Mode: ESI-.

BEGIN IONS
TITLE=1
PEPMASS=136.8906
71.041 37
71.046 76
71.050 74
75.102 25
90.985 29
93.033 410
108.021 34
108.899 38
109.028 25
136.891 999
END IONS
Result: No confident match or formula. The spectrum may be mixed. Observed at 27.2 min. CE 21.5.

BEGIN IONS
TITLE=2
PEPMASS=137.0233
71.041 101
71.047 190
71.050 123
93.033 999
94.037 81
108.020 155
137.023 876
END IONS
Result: Losses from the precursor: CO2 to 93.033. The spectrum may be mixed. Observed at 27.3 min. CE 21.5.

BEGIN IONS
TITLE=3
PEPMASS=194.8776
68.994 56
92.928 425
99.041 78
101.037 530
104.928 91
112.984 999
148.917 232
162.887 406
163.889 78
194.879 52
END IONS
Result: Reads as inorganic or metal-containing ion. The spectrum may be mixed. Observed at 27.3 min. CE 21.5.

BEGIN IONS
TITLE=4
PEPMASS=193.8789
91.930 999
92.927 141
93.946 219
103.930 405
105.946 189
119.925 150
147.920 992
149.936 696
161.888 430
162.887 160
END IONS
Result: Reads as inorganic or metal-containing ion. The spectrum may be mixed. Observed at 27.3 min. CE 21.5.

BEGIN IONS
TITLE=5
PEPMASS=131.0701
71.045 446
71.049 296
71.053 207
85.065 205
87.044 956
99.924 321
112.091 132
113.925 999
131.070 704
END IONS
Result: Unassigned. The spectrum may be mixed. Observed at 27.6 min. CE 21.5.

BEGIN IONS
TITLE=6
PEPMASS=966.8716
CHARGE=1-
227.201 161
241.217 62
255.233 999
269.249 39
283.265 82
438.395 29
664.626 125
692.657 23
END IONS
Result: Tentatively the lipid HexCer 53:0;O2 (C59H117NO8, [M-H]-). Observed at 27.8 min. CE 21.5.
Fragment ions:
  227.201 = C14H27O2-
  241.217 = C15H29O2-
  255.233 = C16H31O2-
  283.265 = C18H35O2-
  664.626 = C42H82NO4-

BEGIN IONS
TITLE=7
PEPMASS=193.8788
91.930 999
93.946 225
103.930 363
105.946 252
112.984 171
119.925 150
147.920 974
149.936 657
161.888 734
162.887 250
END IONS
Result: Reads as inorganic or metal-containing ion. The spectrum may be mixed. Observed at 28.0 min. CE 21.5.

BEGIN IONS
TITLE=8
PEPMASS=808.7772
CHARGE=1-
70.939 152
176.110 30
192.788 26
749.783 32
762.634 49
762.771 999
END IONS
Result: Tentative composition C51H102NO5-. Observed at 28.2 min. CE 21.5.
Fragment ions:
  762.771 = C50H100NO3- (CH2O2 lost)

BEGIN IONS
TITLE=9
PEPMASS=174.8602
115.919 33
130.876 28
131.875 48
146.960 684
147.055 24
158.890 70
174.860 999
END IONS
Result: Reads as inorganic or metal-containing ion. The spectrum may be mixed. Observed at 28.3 min. CE 21.5.

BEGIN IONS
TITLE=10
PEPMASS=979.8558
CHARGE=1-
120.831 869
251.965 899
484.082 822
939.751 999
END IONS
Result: Tentative composition C60H115O9-. This scan alone may not settle the call. Some main peaks are unassigned, so the spectrum may be mixed. Observed at 28.9 min. CE 21.5.

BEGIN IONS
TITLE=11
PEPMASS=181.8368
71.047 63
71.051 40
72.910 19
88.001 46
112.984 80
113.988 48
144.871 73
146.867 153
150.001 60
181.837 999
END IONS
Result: Reads as inorganic or metal-containing ion. This scan alone may not settle the call. Observed at 28.9 min. CE 21.5.

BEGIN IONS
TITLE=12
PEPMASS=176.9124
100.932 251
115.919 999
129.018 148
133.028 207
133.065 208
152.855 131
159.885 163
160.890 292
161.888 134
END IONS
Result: Reads as inorganic or metal-containing ion. The spectrum may be mixed. Observed at 29.1 min. CE 21.5.

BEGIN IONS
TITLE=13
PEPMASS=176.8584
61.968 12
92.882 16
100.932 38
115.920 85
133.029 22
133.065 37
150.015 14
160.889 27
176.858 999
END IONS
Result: Reads as inorganic or metal-containing ion. This scan alone may not settle the call. The spectrum may be mixed. Observed at 29.1 min. CE 21.5.

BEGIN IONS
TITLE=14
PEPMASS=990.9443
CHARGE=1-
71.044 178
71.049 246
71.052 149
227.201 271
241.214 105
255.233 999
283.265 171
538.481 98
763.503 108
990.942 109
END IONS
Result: Tentative composition C63H124NO6-. Observed at 29.4 min. CE 21.5.
Fragment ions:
  227.201 = C14H27O2-
  255.233 = C16H31O2-
  283.265 = C18H35O2-
  990.942 = precursor

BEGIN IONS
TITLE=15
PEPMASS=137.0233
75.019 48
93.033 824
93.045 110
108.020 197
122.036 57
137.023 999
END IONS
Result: Losses from the precursor: CO2 to 93.033. Observed at 29.4 min. CE 21.5.

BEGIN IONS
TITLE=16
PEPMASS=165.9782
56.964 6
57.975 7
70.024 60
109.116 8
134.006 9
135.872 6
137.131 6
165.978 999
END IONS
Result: Reads as inorganic or metal-containing ion. This scan alone may not settle the call. Observed at 30.2 min. CE 21.5.

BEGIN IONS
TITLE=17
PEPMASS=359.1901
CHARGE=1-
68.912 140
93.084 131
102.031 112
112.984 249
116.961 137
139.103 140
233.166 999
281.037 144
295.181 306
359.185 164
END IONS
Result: Tentative formulas, best first: C21H28ClN2O-, score 0.32. Observed at 30.4 min. CE 21.5.

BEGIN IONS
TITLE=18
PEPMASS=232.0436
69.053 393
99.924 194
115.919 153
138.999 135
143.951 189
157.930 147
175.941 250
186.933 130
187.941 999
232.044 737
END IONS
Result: Reads as inorganic or metal-containing ion. The spectrum may be mixed. Observed at 30.6 min. CE 21.5.

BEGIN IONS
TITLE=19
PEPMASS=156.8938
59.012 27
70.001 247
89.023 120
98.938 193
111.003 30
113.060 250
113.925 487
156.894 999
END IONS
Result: Reads as inorganic or metal-containing ion. The spectrum may be mixed. Observed at 30.7 min. CE 21.5.

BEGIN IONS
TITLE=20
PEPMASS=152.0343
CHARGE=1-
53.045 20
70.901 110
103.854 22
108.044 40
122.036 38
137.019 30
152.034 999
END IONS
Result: Losses from the precursor: CO2 to 108.044. Observed at 30.9 min. CE 21.5.

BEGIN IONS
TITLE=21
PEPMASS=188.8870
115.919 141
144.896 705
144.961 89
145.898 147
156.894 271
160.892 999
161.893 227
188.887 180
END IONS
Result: Reads as inorganic or metal-containing ion. Observed at 30.9 min. CE 21.5.

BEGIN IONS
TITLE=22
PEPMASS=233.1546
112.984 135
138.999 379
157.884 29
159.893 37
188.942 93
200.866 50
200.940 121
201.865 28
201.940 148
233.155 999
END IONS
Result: Tentative composition C15H21O2-. This ion alone may not settle the call. The spectrum may be mixed. Observed at 31.0 min. CE 21.5.

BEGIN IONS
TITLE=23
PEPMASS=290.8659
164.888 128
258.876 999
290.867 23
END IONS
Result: Reads as inorganic or metal-containing ion. Observed at 31.4 min. CE 21.5.

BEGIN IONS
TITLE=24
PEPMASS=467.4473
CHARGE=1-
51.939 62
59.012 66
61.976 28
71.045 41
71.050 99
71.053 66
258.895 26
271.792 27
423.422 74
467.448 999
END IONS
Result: Ion C30H59O3-, likely [M-H]- of C30H60O3; structure open. Observed at 31.5 min. CE 21.5.

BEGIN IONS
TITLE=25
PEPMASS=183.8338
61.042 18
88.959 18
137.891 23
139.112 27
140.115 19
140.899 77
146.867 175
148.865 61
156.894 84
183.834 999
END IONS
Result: Reads as inorganic or metal-containing ion. Observed at 31.5 min. CE 21.5.

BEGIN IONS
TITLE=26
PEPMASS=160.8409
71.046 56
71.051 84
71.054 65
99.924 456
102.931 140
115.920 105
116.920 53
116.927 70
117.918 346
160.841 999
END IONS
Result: Reads as inorganic or metal-containing ion. The spectrum may be mixed. Observed at 32.3 min. CE 21.5.

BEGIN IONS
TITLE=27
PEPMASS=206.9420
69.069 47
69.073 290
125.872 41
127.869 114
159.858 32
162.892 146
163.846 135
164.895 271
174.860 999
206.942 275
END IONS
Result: Reads as inorganic or metal-containing ion. The spectrum may be mixed. Observed at 32.6 min. CE 21.5.

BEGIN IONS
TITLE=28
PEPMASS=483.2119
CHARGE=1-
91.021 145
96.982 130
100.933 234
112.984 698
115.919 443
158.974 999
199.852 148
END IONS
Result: Tentative composition C24H32N2NaO7-. This ion alone may not settle the call. Observed at 33.0 min. CE 21.5.

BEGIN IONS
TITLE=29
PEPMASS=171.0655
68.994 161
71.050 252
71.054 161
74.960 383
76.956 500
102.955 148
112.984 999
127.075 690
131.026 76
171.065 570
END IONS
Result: Losses from the precursor: CO2 to 127.075. The spectrum may be mixed. Observed at 33.8 min. CE 21.5.

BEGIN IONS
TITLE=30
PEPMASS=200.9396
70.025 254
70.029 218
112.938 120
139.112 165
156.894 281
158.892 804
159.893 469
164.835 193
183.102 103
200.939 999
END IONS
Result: Reads as inorganic or metal-containing ion. Observed at 34.4 min. CE 21.5.

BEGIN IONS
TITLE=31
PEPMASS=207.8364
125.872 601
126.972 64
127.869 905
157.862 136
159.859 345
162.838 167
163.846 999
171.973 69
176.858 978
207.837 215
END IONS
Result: Reads as inorganic or metal-containing ion. The spectrum may be mixed. Observed at 34.5 min. CE 21.5.

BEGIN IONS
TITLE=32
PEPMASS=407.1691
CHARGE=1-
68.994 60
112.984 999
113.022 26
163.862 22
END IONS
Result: Composition C19H26F3O6-; not identified further. This ion alone may not settle the call. Observed at 34.6 min. CE 21.5.

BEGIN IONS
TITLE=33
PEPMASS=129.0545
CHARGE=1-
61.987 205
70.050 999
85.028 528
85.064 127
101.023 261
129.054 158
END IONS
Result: Unassigned. The spectrum may be mixed. Observed at 36.5 min. CE 21.5.

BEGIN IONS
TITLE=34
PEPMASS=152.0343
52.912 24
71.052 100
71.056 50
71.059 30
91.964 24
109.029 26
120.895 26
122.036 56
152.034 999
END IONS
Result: Losses from the precursor: HNCO to 109.029. Observed at 37.1 min. CE 21.5.

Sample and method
Organism: Solanum lycopersicum
Acquired on: Thermo Q Exactive Plus Orbitrap
Study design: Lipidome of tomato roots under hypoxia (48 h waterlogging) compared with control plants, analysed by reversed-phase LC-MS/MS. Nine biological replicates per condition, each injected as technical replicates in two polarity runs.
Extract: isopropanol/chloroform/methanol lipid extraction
Strain: Moneymaker
Treatment: control (no waterlogging)
Material: roots
Method: C30 reversed phase, negative mode
Title: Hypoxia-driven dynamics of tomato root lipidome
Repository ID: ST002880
